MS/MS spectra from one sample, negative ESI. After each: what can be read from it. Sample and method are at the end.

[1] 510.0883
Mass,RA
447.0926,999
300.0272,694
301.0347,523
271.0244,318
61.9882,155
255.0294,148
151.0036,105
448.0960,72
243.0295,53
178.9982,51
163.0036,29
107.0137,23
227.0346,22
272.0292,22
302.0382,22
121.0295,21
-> Best ion formula, uncertain: C21H20NO14-. Collision energy 27.5.

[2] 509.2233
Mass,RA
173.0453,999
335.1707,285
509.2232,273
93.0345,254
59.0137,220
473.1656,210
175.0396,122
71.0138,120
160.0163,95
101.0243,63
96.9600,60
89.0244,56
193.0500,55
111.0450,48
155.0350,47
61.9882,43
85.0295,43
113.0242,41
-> Fragments with one fitting formula: 101.0243 C4H5O3-, 93.0345 C6H5O-, 89.0244 C3H5O3-, 71.0138 C3H3O2-, 59.0137 C2H3O2-. Formula candidates: C27H33N4O4S- 0.18. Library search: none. Collision energy 27.5.

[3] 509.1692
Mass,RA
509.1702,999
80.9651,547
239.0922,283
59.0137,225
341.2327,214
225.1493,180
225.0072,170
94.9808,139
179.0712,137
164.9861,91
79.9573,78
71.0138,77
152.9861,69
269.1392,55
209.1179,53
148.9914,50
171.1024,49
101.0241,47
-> Ion C21H33O12S-, likely [M-H]- of C21H34O12S; structure open. Collision energy 27.5.
Assigned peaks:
  59.0137 C2H3O2-
  71.0138 C3H3O2-
  80.9651 HO3S-
  94.9808 CH3O3S-
  101.0241 C4H5O3-
  148.9914 C4H5O4S-
  152.9861 C3H5O5S-
  164.9861 C4H5O5S-
  171.1024 C9H15O3-
  179.0712 C10H11O3-
  225.0072 C6H9O7S-
  225.1493 C13H21O3-
  239.0922 C12H15O5-
  269.1392 C14H21O5-
  509.1702 C21H33O12S- precursor
Ranked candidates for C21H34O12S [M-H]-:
  CC1CCC2C(C)C(OC3OC(CS(=O)(=O)O)C(O)C(O)C3O)OC3OC4(C)CCC1C32OO4 (in silico) 9%
  CC(C)CC(=O)OC1OC=C(COC2OC(CS(=O)(=O)O)C(O)C(O)C2O)C2CCC(CO)C12 (in silico) 3%
  none of these 88%

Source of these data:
Source given for the study: Calystegia hederacea
Mass spectrometer: Q Exactive
Dataset: Reference metabolome of Calystegia hederacea, several tissues, redundant spectra removed
